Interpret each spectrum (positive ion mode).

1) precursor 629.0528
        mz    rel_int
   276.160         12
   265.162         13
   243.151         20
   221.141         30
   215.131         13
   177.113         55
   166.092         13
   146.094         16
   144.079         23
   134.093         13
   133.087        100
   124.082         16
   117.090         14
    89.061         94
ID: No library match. Formula: undetermined. By mass alone: 89.061 C4H9O2+. Retention 3.9 min.

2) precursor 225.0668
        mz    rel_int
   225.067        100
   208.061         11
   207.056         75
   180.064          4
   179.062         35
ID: [M+H]+ of C13H8N2O2, probably phenazine-1-carboxylic acid, O=C(O)c1cccc2nc3ccccc3nc12. Class: Diazanaphthalenes. Estimated probability 0.89. Retention 3.9 min.
Assigned peaks: 179.062 C12H7N2+ loss of CH2O2; 207.056 C13H7N2O+ loss of H2O; 225.067 C13H9N2O2+ precursor
Ranked candidates for C13H8N2O2 [M+H]+: phenazine-1-carboxylic acid, O=C(O)c1cccc2nc3ccccc3nc12 (0.89); not listed (0.11)

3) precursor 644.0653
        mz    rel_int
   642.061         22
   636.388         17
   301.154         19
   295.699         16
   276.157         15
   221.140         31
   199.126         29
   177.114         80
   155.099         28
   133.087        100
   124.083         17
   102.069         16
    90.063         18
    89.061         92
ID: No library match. Formula: undetermined. By mass alone: 89.061 C4H9O2+. Retention 4.0 min.

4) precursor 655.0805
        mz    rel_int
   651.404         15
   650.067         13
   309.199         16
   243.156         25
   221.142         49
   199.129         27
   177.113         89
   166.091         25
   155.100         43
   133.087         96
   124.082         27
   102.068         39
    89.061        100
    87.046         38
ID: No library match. Formula: undetermined. By mass alone: 89.061 C4H9O2+, 87.046 C4H7O2+. Retention 4.0 min.

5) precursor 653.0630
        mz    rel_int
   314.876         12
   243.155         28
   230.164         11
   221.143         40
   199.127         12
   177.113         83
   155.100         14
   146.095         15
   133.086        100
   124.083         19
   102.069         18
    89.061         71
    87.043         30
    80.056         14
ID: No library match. Formula: undetermined. By mass alone: 89.061 C4H9O2+, 87.043 C4H7O2+. Retention 4.0 min.

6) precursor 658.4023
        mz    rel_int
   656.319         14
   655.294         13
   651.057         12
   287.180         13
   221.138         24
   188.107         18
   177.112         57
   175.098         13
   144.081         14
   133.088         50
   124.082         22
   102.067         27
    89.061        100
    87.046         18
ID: Ion formula probably C30H60NO14+. Estimated probability 0.69. Retention 4.0 min.
Assigned peaks: 87.046 C4H7O2+; 89.061 C4H9O2+; 144.081 C10H10N+; 175.098 C8H15O4+; 177.112 C8H17O4+; 188.107 C12H14NO+; 221.138 C10H21O5+; 287.180 C22H23+

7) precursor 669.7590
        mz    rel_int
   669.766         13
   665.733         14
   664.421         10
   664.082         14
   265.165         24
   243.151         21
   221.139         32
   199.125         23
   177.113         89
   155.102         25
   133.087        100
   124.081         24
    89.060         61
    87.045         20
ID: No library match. Formula: undetermined. By mass alone: 89.060 C4H9O2+, 87.045 C4H7O2+. Retention 4.0 min.

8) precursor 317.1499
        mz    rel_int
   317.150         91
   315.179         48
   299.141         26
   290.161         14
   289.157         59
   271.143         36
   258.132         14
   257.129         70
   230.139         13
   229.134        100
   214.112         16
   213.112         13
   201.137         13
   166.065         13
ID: C17H21N2O4+; most likely C17H20N2O4 as [M+H]+. No structure assigned. Estimated probability 0.89. Retention 4.0 min.
Assigned peaks: 166.065 C12H8N+ loss of C5H13NO4; 213.112 C11H17O4+ loss of C6H4N2; 229.134 C14H17N2O+ loss of C3H4O3; 257.129 C15H17N2O2+ loss of C2H4O2; 289.157 C16H21N2O3+ loss of CO; 299.141 C17H19N2O3+ loss of H2O; 317.150 C17H21N2O4+ precursor

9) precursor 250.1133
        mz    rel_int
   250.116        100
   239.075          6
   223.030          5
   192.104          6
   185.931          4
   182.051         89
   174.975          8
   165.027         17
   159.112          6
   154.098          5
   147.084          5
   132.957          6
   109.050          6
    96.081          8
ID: C11H16N5S+; most likely C11H15N5S as [M+H]+. No structure assigned. This scan alone may not settle the call. Estimated probability 0.71. Retention 4.0 min.
Assigned peaks: 96.081 C6H10N+ loss of C5H6N4S; 182.051 C6H8N5S+ loss of C5H8; 250.116 C11H16N5S+ precursor
Ranked candidates for C11H15N5S [M+H]+: N-(3-methylbut-2-enyl)-2-methylsulfanyl-7H-purin-6-amine, CSc1nc(NCC=C(C)C)c2[nH]cnc2n1 (0.17); not listed (0.83)

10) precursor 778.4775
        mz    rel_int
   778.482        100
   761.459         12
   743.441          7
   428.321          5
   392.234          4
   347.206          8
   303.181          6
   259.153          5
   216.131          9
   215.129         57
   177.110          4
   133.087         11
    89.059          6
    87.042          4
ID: C35H72NO17+; most likely C35H68O17 as [M+NH4]+. No structure assigned. This scan alone may not settle the call. Estimated probability 0.91. Retention 4.0 min.
Assigned peaks: 215.129 C11H19O4+; 303.181 C15H27O6+; 347.206 C24H27O2+; 761.459 C35H69O17+ loss of NH3; 778.482 C35H72NO17+ precursor
Ranked candidates for C35H68O17 [M+NH4]+: O=C(O)CCCCCCCC(=O)OCCOCCOCCOCCOCCOCCOCCOCCOCCOCCOCCOCCOCCO (in silico) (0.19); not listed (0.81)

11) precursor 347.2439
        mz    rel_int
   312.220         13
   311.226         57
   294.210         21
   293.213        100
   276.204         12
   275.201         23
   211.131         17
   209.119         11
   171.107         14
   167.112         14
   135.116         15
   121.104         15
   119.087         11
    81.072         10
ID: C18H35O6+; most likely C18H34O6 as [M+H]+. No structure assigned. Class: Fatty Acyls. Estimated probability 0.83. Retention 4.0 min.
Assigned peaks: 119.087 C9H11+; 275.201 C18H27O2+ loss of H8O4; 293.213 C18H29O3+ loss of 3 H2O; 311.226 C18H31O4+ loss of 2 H2O
Ranked candidates for C18H34O6 [M+H]+: Phloionic acid, O=C(O)CCCCCCCC(O)C(O)CCCCCCCC(=O)O (0.38); CCCCCC(O)C(O)C1OC1C(O)CCCCCCCC(=O)O (0.05); not listed (0.57)

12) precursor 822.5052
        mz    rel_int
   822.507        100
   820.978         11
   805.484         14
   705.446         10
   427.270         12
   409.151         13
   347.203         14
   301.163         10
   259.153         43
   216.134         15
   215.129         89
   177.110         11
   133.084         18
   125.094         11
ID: C37H76NO18+; most likely C37H72O18 as [M+NH4]+. No structure assigned. This scan alone may not settle the call. Estimated probability 0.84. Retention 4.0 min.
Assigned peaks: 215.129 C11H19O4+; 347.203 C24H27O2+; 409.151 C20H25O9+; 427.270 C23H39O7+; 705.446 C36H65O13+ loss of CH11NO5; 805.484 C37H73O18+ loss of NH3; 822.507 C37H76NO18+ precursor
Ranked candidates for C37H72O18 [M+NH4]+: O=C(O)CCCCCCCC(=O)OCCOCCOCCOCCOCCOCCOCCOCCOCCOCCOCCOCCOCCOCCO (in silico) (0.16); not listed (0.84)

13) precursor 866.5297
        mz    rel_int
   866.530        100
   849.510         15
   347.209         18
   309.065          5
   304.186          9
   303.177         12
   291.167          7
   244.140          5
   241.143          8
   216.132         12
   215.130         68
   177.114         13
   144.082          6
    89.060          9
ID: C39H80NO19+; most likely C39H76O19 as [M+NH4]+. No structure assigned. This scan alone may not settle the call. Estimated probability 0.83. Retention 4.0 min.
Assigned peaks: 89.060 C4H9O2+; 177.114 C8H17O4+; 215.130 C11H19O4+; 303.177 C22H23O+; 347.209 C17H31O7+; 849.510 C39H77O19+ loss of NH3; 866.530 C39H80NO19+ precursor
Ranked candidates for C39H76O19 [M+NH4]+: O=C(O)CCCCCCCC(=O)OCCOCCOCCOCCOCCOCCOCCOCCOCCOCCOCCOCCOCCOCCOCCO (in silico) (0.17); not listed (0.83)

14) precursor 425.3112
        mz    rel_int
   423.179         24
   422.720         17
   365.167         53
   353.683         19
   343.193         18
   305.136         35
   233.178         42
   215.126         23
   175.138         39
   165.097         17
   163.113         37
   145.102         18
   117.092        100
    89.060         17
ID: [M+H]+ of C21H44O8, probably PPG (7), CC(O)COC(C)COC(C)COC(C)COC(C)COC(C)COC(C)CO. Retention 4.1 min.

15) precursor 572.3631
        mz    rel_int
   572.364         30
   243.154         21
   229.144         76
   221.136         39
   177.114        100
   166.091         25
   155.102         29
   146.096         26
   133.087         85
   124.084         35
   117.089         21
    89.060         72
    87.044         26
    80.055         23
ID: Ion formula probably C26H54NO12+. This scan alone may not settle the call. Estimated probability 0.75. Retention 4.1 min.
Assigned peaks: 87.044 C4H7O2+; 89.060 C4H9O2+; 177.114 C8H17O4+; 221.136 C17H17+; 229.144 C12H21O4+; 572.364 C26H54NO12+ precursor

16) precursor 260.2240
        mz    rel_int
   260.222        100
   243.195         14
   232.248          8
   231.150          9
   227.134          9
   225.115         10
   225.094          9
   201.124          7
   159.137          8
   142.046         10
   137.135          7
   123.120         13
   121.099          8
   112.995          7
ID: Ion formula probably C14H30NO3+. This scan alone may not settle the call. Retention 4.1 min.

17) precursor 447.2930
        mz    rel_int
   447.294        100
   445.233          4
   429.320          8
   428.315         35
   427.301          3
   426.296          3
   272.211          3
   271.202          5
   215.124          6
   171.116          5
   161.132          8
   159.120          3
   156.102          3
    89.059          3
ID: Ion formula probably C21H44NaO8+. Another ion of the same compound would help confirm this. Retention 4.1 min.

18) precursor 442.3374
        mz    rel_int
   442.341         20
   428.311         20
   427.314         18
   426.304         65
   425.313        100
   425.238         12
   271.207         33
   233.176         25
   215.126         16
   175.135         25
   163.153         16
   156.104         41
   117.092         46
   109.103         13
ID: Ion formula probably C21H48NO8+. This scan alone may not settle the call. Estimated probability 0.73. Retention 4.1 min.
Assigned peaks: 109.103 C8H13+; 117.092 C6H13O2+; 156.104 C8H14NO2+; 175.135 C9H19O3+; 233.176 C12H25O4+; 425.313 C21H45O8+ loss of NH3; 442.341 C21H48NO8+ precursor

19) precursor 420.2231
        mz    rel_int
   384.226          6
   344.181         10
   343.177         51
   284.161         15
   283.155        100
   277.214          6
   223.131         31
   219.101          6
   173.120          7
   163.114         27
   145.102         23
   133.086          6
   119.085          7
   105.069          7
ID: C19H34NO9+; most likely C19H30O9 as [M+NH4]+. No structure assigned. Estimated probability 0.78. Retention 4.1 min.
Assigned peaks: 145.102 C11H13+; 163.114 C11H15O+; 173.120 C9H17O3+; 219.101 C13H15O3+; 283.155 C15H23O5+ loss of C4H11NO4; 343.177 C17H27O7+ loss of C2H7NO2
Ranked candidates for C19H30O9 [M+NH4]+: CCC(OC(C)=O)C(C)C1OC(OC(C)=O)(C(=O)OC)CC(OC(C)=O)C1C (0.06); CCC(OC(C)=O)C(OC(C)=O)C1OC(C)(C(=O)OC)CC(OC(C)=O)C1C (0.04); CCC(OC(C)=O)C(OC(C)=O)C1OC(OC(C)=O)(C(=O)OC)CC(C)C1C (0.03); not listed (0.87)

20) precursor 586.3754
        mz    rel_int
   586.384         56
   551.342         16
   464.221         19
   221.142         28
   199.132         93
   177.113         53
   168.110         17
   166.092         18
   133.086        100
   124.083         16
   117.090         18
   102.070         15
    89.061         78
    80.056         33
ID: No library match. Formula: undetermined. Neutral losses: H2O + NH3 to 551.342. By mass alone: 89.061 C4H9O2+. Retention 4.1 min.

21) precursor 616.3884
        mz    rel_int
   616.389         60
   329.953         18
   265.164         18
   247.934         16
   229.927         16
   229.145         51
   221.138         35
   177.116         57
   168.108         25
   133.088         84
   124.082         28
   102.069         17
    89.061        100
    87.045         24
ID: Ion formula probably C28H58NO13+. This scan alone may not settle the call. Retention 4.1 min.

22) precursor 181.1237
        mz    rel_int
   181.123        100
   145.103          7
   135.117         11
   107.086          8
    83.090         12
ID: C11H17O2+; most likely C11H16O2 as [M+H]+. No structure assigned. Estimated probability 0.89. Retention 4.1 min.
Assigned peaks: 107.086 C8H11+ loss of C3H6O2; 135.117 C10H15+ loss of CH2O2; 181.123 C11H17O2+ precursor
Ranked candidates for C11H16O2 [M+H]+: Dihydroactinidiolide, CC1(C)CCCC2(C)OC(=O)C=C12 (0.06); 2-oxatricyclo[7.2.1.04,10]dodecan-3-one, O=C1OC2CC3CCCCC1C3C2 (0.06); CC1CC2CCC3OC(=O)C(C1)C23 (in silico) (0.03); not listed (0.85)

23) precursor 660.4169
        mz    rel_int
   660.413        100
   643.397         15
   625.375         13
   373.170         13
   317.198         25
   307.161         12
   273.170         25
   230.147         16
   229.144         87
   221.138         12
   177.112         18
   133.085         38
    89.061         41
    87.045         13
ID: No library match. Formula: undetermined. By mass alone: 89.061 C4H9O2+, 87.045 C4H7O2+. Retention 4.1 min.

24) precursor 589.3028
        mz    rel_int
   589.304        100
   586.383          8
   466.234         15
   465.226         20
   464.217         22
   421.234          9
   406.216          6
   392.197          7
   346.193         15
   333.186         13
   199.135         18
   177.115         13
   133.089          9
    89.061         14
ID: Ion formula probably C33H41N4O6+. Class: Tetrapyrroles and derivatives. This scan alone may not settle the call. Estimated probability 0.86. Retention 4.1 min.
Assigned peaks: 199.135 C11H19O3+; 333.186 C23H25O2+; 346.193 C22H24N3O+; 466.234 C26H32N3O5+ loss of C7H9NO; 589.304 C33H41N4O6+ precursor

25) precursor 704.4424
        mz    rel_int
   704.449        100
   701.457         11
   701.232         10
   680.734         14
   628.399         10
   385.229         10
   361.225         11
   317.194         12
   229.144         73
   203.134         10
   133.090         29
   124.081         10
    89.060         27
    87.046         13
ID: Ion formula C32H66NO15+; adduct and structure open. This scan alone may not settle the call. Retention 4.2 min.

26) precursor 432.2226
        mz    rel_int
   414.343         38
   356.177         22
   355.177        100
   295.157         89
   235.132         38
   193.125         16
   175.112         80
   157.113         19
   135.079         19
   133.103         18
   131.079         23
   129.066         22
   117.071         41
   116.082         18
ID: Ion formula probably C20H34NO9+. This scan alone may not settle the call. Estimated probability 0.81. Retention 4.2 min.
Assigned peaks: 117.071 C9H9+; 175.112 C12H15O+; 193.125 C12H17O2+; 295.157 C16H23O5+ loss of C4H11NO4; 355.177 C18H27O7+ loss of C2H7NO2

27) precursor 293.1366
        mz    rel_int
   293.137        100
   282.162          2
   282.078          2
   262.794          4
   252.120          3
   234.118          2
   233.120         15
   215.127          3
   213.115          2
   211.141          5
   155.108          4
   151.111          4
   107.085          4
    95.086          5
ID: Ion formula probably C14H22NaO5+. Retention 4.2 min.

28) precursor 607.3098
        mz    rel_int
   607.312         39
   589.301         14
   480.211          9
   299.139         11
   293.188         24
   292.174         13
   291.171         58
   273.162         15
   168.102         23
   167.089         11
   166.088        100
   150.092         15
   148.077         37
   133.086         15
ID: C33H43N4O7+; most likely C33H42N4O7 as [M+H]+. No structure assigned. This scan alone may not settle the call. Estimated probability 0.77. Retention 4.2 min.
Assigned peaks: 148.077 C9H10NO+; 150.092 C9H12NO+; 166.088 C9H12NO2+; 273.162 C16H21N2O2+; 291.171 C16H23N2O3+; 293.188 C16H25N2O3+; 607.312 C33H43N4O7+ precursor

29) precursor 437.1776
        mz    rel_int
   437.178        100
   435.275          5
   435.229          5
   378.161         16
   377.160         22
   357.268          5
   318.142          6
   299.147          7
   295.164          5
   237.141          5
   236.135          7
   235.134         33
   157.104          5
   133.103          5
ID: C20H30NaO9+; most likely C20H30O9 as [M+Na]+. No structure assigned. This scan alone may not settle the call. Estimated probability 0.92. Retention 4.2 min.
Assigned peaks: 235.134 C14H19O3+; 299.147 C13H24NaO6+ loss of C7H6O3; 377.160 C18H26NaO7+ loss of C2H4O2; 437.178 C20H30NaO9+ precursor
Ranked candidates for C20H30O9 [M+Na]+: C=C(CCOC(C)=O)CC1CC(OC(C)=O)C(OC(C)=O)C(CCOC(C)=O)O1 (0.06); C=CC(CC(COC(C)=O)OC(C)=O)OC(C=C)CC(COC(C)=O)OC(C)=O (0.04); not listed (0.90)

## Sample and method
Species: Homo sapiens
MS platform: maXis
Study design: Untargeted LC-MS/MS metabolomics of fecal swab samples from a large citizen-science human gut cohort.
Clinical group: unhealthy (not otherwise specified)
Extract: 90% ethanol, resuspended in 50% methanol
Material: feces
Dataset: AmericanGut3K dataset
MassIVE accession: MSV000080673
